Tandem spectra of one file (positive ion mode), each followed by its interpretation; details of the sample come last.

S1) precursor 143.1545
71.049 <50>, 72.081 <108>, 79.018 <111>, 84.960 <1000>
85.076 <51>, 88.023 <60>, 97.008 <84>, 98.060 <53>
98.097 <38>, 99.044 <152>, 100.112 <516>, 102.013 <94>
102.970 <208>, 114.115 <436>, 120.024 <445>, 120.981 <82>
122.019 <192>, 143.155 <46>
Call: C8H19N2+; most likely C8H18N2 as [M+H]+. No structure assigned. Some main peaks are unassigned, so the spectrum may be mixed. RT 6 s.

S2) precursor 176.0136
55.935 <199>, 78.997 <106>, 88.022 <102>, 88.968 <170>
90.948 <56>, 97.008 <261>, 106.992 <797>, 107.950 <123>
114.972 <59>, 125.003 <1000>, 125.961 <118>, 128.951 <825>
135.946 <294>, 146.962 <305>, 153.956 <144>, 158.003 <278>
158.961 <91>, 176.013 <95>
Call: Neutral losses: H2O to 158.003, C5H8 to 107.950. RT 16 s.

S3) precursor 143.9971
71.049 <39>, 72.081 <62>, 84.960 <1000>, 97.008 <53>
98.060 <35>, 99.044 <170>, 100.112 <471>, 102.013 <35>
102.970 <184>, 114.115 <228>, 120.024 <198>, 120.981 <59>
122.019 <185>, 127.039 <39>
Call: Not annotated. RT 19 s.

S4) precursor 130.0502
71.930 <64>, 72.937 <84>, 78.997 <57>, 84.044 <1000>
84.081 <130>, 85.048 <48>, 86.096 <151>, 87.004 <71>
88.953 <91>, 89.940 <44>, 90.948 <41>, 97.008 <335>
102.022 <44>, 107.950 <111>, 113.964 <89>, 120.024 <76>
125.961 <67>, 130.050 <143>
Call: C5H8NO3+; most likely C5H7NO3 as [M+H]+. No structure assigned. RT 59 s.
Candidates, with the chance of each: 26% Pyroglutamic acid, O=C1CCC(C(=O)O)N1 as [M+H]+ | 7% 4-hydroxy-2,3-dihydro-1H-pyrrole-2-carboxylic acid, O=C(O)C1CC(O)=CN1 as [M+H]+ | 7% glutamic acid, NC(CCC(=O)O)C(=O)O as [M+H-H2O]+ | 60% none of these

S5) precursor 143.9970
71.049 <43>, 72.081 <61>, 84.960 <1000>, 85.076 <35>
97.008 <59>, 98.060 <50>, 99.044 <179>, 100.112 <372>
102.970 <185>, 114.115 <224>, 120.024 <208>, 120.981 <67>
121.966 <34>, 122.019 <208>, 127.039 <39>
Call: Unknown. RT 60 s.

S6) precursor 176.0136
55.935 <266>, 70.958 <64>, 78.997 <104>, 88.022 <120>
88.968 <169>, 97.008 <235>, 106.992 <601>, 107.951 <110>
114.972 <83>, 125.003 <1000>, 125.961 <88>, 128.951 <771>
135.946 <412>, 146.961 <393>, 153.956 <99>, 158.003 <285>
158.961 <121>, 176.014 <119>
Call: Neutral losses: H2O to 158.003, C5H8 to 107.951. RT 67 s.

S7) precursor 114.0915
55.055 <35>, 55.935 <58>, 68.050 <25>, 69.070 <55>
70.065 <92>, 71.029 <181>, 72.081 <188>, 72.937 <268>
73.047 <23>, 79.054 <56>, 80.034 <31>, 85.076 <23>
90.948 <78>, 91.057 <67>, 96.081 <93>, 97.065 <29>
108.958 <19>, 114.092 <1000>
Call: The ion is C6H12NO+. This scan alone may not settle the call. RT 70 s.

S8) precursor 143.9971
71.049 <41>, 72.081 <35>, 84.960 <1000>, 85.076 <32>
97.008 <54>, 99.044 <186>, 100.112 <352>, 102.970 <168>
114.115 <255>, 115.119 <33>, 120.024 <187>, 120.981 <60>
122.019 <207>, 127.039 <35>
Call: No annotation. RT 101 s.

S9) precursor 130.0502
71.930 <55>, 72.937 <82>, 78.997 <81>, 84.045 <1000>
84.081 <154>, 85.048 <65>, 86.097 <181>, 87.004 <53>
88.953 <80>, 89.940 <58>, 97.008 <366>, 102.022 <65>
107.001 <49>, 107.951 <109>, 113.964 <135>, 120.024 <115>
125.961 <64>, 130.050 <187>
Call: C5H8NO3+; most likely C5H7NO3 as [M+H]+. No structure assigned. RT 104 s.

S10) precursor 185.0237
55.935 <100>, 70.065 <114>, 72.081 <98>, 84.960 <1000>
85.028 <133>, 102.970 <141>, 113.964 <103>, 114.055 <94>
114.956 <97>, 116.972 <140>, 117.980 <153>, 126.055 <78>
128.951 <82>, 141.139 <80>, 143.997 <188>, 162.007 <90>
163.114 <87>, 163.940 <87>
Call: Likely inorganic or metal-containing ion. RT 127 s.

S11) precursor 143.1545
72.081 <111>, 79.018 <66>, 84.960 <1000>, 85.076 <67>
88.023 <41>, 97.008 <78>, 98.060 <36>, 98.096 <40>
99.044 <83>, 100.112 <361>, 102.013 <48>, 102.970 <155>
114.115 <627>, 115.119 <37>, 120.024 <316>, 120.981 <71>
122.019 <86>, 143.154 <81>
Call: C8H19N2+; most likely C8H18N2 as [M+H]+. No structure assigned. Some main peaks are unassigned, so the spectrum may be mixed. RT 128 s.

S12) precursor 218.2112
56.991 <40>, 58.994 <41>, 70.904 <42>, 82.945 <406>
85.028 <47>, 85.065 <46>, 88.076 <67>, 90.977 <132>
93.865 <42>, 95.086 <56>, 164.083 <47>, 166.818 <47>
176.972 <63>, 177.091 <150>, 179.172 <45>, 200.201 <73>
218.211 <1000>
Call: The ion is C12H28NO2+. RT 168 s.

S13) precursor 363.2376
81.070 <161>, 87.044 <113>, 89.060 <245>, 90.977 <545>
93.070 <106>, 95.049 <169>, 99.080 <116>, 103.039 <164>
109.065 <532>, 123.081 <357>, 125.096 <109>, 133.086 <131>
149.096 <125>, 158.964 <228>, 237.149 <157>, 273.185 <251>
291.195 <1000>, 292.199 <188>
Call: C18H35O7+; most likely C18H34O7 as [M+H]+. No structure assigned. RT 175 s.

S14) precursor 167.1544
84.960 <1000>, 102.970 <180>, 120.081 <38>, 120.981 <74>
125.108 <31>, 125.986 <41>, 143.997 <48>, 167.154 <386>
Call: Ion formula probably C10H19N2+. May be an in-source fragment. Some main peaks are unassigned, so the spectrum may be mixed. RT 176 s.

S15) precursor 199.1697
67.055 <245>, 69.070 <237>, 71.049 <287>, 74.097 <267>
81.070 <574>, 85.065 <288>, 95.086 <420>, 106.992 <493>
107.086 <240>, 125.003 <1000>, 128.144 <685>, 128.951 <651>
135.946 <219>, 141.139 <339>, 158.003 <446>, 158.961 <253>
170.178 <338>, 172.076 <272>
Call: C12H23O2+; most likely C12H22O2 as [M+H]+. No structure assigned. Some main peaks are unassigned, so the spectrum may be mixed. RT 179 s.

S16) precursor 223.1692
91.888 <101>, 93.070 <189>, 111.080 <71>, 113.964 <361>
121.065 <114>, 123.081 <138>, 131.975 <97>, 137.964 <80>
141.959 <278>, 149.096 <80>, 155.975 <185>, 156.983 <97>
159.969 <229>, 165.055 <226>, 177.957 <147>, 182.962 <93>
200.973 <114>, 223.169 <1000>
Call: Ion formula probably C14H23O2+. Some main peaks are unassigned, so the spectrum may be mixed. RT 180 s.

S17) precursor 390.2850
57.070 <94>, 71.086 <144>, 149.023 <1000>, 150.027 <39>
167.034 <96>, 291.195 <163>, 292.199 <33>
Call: Low-mass fragments fit 71.086 C5H11+, 57.070 C4H9+. RT 198 s.

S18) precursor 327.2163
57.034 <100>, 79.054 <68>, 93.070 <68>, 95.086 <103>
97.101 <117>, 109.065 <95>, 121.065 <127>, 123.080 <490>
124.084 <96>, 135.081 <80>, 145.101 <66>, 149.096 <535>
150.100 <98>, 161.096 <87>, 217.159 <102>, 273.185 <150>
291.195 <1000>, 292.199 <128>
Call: C18H31O5+; most likely C18H30O5 as [M+H]+. No structure assigned. RT 209 s.

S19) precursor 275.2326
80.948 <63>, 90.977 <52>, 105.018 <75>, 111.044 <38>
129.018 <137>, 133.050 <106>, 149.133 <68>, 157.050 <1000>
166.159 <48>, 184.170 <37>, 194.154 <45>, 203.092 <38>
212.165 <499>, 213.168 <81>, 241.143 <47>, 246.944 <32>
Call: Not annotated. RT 209 s.

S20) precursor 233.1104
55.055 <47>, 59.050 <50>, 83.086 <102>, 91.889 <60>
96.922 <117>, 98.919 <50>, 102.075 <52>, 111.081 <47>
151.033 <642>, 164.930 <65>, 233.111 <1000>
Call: C13H17N2S+; most likely C13H16N2S as [M+H]+. No structure assigned. RT 212 s.

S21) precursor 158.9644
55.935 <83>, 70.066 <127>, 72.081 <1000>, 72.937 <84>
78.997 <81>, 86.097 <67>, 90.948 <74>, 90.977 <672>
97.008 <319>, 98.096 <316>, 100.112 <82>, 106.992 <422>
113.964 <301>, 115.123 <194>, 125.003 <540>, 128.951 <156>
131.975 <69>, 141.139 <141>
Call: Not annotated. RT 213 s.

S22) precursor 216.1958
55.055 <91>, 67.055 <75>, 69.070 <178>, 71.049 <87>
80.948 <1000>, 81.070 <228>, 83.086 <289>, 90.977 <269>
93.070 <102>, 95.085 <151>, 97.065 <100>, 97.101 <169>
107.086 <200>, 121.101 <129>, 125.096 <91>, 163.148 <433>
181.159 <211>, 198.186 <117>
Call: The ion is C12H26NO2+. RT 213 s.

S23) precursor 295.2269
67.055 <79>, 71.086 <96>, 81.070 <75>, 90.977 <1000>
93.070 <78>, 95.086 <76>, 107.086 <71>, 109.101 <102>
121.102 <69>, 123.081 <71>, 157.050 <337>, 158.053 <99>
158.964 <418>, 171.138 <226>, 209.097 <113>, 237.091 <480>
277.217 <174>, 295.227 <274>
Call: Ion formula probably C18H31O3+. Some main peaks are unassigned, so the spectrum may be mixed. RT 216 s.

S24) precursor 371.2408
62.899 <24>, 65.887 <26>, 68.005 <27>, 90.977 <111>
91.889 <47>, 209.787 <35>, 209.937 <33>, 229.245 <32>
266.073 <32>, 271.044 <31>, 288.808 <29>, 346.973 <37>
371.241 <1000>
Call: The ion is C18H36NaO6+. Another ion of the same compound would help confirm this. RT 216 s.

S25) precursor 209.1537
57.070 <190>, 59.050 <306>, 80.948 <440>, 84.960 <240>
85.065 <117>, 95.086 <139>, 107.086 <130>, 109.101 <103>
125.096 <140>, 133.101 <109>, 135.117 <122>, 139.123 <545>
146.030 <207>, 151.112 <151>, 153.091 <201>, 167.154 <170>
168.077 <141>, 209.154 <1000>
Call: Neutral losses: C4H8 to 153.091. Low-mass fragments fit 153.091 C9H13O2+, 139.123 C8H15N2+, 59.050 C3H7O+. RT 219 s.

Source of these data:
Instrument: Q Exactive
Sample: run type: blank
Project: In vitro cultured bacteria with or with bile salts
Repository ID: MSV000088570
